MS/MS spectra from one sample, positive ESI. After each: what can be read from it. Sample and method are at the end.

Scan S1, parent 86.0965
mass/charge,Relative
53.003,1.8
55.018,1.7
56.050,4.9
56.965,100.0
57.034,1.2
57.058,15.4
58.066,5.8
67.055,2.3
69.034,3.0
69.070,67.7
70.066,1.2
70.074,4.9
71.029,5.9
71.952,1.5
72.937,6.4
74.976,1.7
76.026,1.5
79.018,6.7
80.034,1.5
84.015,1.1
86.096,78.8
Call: Ion formula C5H12N+; adduct and structure open. Elutes at 26 s.

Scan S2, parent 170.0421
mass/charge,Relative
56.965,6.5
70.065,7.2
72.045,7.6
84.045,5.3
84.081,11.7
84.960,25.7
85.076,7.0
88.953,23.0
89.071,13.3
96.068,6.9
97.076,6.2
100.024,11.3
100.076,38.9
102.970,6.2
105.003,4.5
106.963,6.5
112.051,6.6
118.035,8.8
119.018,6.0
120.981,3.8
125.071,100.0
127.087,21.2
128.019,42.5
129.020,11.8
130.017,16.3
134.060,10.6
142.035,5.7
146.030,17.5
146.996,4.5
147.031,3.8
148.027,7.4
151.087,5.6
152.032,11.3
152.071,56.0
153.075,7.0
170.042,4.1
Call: Best ion formula, uncertain: C5H9NNaO4+. Much of the strong signal is not assigned to this ion. Elutes at 20 s.

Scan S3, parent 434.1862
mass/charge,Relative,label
70.065,34.5,C4H8N+
72.081,50.0,C4H10N+
75.092,5.5,C3H11N2+
84.081,12.1,C5H10N+
98.097,5.5,C6H12N+
110.097,5.9,C7H12N+
112.040,12.4,C5H6NO2+
112.088,7.5,
112.112,13.4,C7H14N+
127.087,40.7,C6H11N2O+
129.140,9.1,
151.088,7.8,
159.061,7.5,
169.097,100.0,C8H13N2O2+
170.103,9.1,
183.113,12.1,C9H15N2O2+
198.163,5.9,
201.069,59.9,
232.120,6.8,C11H14N5O+
235.056,11.5,C8H15N2O2S2+
240.170,12.2,C12H22N3O2+
252.087,5.6,C13H18NS2+
257.201,14.1,
266.103,6.0,C14H20NS2+
272.146,12.1,
272.175,5.7,C16H22N3O+
289.174,5.5,
304.120,6.7,
306.129,10.9,C12H24N3O2S2+
323.156,30.4,C12H27N4O2S2+
326.187,5.5,C11H28N5O4S+
337.176,5.5,
392.178,13.0,C15H30N5O3S2+ loss of C2H2O
398.209,6.0,
416.177,13.9,C17H30N5O3S2+ loss of H2O
417.178,6.6,
Call: Likely formula C17H31N5O4S2 ([M+H]+, ion C17H32N5O4S2+). Likely class: Carboxylic acids and derivatives. Elutes at 28 s.

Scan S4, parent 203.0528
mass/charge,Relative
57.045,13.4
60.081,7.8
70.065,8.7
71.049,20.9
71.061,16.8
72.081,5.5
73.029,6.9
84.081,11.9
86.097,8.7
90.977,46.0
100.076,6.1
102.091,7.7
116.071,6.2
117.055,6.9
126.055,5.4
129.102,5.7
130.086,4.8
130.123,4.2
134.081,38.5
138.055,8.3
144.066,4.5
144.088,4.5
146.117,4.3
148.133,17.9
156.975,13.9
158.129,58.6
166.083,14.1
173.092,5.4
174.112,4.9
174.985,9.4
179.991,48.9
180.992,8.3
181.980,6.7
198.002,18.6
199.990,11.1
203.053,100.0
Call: By mass alone: 138.055 C7H8NO2+, 117.055 C5H9O3+, 73.029 C3H5O2+, 71.061 C3H7N2+, 71.049 C4H7O+, 57.045 C2H5N2+. Elutes at 20 s.

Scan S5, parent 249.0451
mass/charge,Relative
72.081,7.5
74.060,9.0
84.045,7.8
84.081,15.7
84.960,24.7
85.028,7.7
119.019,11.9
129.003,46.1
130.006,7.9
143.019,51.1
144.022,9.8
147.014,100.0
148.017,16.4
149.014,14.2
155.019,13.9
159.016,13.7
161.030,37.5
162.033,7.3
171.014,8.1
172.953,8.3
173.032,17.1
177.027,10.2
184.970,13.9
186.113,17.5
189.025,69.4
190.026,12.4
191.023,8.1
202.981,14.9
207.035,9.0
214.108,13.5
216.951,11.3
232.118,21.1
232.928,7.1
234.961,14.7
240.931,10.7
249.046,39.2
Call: Precursor loses C2H4O2 to 189.025. Elutes at 22 s.

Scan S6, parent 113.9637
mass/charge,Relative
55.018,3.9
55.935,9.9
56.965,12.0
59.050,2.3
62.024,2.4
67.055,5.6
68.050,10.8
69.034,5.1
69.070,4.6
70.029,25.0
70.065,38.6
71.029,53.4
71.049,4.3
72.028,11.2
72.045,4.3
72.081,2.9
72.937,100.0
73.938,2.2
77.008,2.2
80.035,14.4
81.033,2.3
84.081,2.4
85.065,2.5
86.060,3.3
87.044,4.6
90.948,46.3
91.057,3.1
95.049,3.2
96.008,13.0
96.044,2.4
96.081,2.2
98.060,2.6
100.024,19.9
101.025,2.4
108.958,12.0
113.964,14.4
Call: Probably not a sample metabolite as such: iron adduct ion, FeC2H4NO+. Elutes at 27 s.

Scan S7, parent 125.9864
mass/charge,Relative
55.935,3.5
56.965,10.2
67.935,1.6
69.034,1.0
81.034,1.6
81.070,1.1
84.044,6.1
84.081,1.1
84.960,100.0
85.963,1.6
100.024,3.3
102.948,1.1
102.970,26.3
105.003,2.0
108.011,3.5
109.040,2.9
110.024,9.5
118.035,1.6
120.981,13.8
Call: Probably not a sample metabolite as such: calcium adduct ion, CaC3H4NO2+. Elutes at 30 s.

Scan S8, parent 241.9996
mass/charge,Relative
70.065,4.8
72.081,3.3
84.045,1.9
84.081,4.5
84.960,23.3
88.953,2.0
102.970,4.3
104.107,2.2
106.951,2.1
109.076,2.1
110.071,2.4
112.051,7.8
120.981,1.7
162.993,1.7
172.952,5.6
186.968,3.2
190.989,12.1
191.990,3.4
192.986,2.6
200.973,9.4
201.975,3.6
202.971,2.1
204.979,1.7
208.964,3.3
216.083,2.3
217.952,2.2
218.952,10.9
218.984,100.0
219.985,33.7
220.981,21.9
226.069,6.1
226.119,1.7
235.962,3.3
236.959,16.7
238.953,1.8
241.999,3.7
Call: Reads as inorganic or metal-containing ion. Elutes at 21 s.

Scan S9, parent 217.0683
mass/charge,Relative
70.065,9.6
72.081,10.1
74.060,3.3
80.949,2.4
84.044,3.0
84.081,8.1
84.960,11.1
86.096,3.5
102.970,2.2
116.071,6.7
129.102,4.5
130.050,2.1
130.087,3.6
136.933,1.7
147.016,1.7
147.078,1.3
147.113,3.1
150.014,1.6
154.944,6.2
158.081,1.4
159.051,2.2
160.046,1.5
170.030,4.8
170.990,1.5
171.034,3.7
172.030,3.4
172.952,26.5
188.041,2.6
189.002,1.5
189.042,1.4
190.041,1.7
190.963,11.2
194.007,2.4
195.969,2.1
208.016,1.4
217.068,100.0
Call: By mass alone: 84.044 C4H6NO+, 74.060 C3H8NO+, 70.065 C4H8N+. Commonly read as 70.065 (proline immonium), though other structures fit. Elutes at 19 s.

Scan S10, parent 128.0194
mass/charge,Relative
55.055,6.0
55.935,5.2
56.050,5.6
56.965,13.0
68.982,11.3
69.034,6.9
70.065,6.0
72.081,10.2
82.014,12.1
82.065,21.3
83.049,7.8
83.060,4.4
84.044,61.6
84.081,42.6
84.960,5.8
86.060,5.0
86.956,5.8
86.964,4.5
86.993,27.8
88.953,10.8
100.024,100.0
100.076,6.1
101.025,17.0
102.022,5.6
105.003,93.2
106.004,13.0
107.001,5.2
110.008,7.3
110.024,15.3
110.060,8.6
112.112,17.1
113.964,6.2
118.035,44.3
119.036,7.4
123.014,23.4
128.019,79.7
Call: Probably not a sample metabolite as such: magnesium adduct ion, MgC3H6NO3+. Elutes at 28 s.

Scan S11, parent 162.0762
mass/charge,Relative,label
56.050,9.3,C3H6N+
56.965,7.8,
57.034,5.5,C3H5O+
60.045,14.5,C2H6NO+
60.081,7.3,C3H10N+
61.029,14.8,C2H5O2+
69.034,6.0,C4H5O+ loss of C2H7NO3
70.065,8.4,C4H8N+ loss of C2H4O4
73.029,8.9,C3H5O2+ loss of C3H7NO2
84.044,76.1,C4H6NO+ loss of C2H6O3
84.081,9.6,C5H10N+ loss of CH2O4
84.960,24.5,
85.028,19.3,C4H5O2+ loss of C2H7NO2
90.055,7.4,C3H8NO2+ loss of C3H4O2
97.029,5.7,C5H5O2+ loss of CH7NO2
98.060,12.8,C5H8NO+ loss of CH2O2 + H2O
102.055,30.2,C4H8NO2+ loss of C2H4O2
102.970,7.7,
103.040,10.3,
110.071,7.6,
116.053,6.7,
116.071,52.6,C5H10NO2+ loss of CH2O2
116.109,5.2,
126.055,5.3,C6H8NO2+ loss of 2 H2O
130.050,20.0,C5H8NO3+ loss of CH4O
133.035,10.0,
134.038,5.6,
135.032,9.1,
144.048,7.5,
144.066,12.7,C6H10NO3+ loss of H2O
145.050,7.8,C6H9O4+ loss of NH3
156.079,5.4,
156.975,100.0,
157.976,13.3,
158.974,9.2,
162.078,15.5,
Call: Likely formula C6H11NO4 ([M+H]+, ion C6H12NO4+). Elutes at 25 s.
Candidates for C6H11NO4 [M+H]+, with the chance of each: Glutamic acid gamma methyl ester, COC(=O)CCC(N)C(=O)O 11%; Aminoadipate, NC(CCCC(=O)O)C(=O)O 6%; not listed 83%

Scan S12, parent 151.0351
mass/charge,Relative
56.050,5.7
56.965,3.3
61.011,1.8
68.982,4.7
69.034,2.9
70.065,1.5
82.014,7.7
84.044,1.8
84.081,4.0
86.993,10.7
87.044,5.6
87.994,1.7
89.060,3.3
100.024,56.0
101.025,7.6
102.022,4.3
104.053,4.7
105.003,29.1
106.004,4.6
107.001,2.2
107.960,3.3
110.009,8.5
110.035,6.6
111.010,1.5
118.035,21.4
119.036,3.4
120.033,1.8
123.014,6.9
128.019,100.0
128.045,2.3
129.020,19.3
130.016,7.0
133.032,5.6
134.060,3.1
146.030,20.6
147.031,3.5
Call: Probably not a sample metabolite as such: magnesium adduct ion, MgC5H7N2O2+. Elutes at 28 s.

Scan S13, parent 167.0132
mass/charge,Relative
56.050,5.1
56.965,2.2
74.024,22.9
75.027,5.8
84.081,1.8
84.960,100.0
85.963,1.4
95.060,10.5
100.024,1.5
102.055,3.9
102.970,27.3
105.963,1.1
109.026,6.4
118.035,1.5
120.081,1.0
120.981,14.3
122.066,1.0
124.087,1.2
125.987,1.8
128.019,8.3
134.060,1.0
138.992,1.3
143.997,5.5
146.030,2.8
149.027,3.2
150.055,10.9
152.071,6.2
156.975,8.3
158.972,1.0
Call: Probably not a sample metabolite as such: calcium adduct ion, CaC5H7N2O2+. This scan alone may not settle the call. Elutes at 19 s.

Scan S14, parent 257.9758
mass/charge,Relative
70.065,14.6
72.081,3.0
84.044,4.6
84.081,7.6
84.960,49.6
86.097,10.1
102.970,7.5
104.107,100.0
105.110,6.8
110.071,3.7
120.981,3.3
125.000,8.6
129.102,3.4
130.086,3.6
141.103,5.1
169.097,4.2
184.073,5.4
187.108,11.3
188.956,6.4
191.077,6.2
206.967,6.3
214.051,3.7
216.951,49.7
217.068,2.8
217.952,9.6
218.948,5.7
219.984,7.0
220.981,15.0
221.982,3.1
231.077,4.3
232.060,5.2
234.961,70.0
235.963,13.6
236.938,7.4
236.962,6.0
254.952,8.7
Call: Not annotated. Elutes at 21 s.

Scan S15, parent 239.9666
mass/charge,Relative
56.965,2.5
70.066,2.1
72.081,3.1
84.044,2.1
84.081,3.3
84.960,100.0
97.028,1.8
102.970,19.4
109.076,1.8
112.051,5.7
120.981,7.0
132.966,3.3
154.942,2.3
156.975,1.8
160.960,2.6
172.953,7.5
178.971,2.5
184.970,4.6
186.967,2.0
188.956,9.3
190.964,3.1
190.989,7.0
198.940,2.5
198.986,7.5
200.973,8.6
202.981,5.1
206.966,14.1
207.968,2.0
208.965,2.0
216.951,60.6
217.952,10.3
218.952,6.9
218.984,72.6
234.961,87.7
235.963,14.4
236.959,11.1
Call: Reads as inorganic or metal-containing ion. Elutes at 22 s.

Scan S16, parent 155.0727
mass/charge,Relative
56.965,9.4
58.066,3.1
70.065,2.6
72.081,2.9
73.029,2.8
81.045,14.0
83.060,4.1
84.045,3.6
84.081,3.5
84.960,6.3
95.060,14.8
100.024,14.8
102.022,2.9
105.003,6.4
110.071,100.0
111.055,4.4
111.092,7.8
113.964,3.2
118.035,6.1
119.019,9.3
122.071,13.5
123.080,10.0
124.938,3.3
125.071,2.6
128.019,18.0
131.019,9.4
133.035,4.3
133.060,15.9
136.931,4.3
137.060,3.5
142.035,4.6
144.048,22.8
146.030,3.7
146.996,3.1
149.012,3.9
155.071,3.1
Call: No confident match or formula. Elutes at 23 s.

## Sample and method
Sample origin: Mus musculus
Mass spectrometer: Q-Exactive
Preparation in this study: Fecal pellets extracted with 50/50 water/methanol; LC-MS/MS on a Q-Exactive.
Extract: 50/50 water/methanol
Material: feces
Latitude and longitude as deposited: 32.84 N, 117.26 W
Dose: 8 weeks
Genotype: LDLR knockout
Medium: high-fat diet
Time: collection 6
Setting: In chamber
Cage: 1
Treatment: intermittent hypoxia (IHH)
Study: Mouse Fecal Metabolites
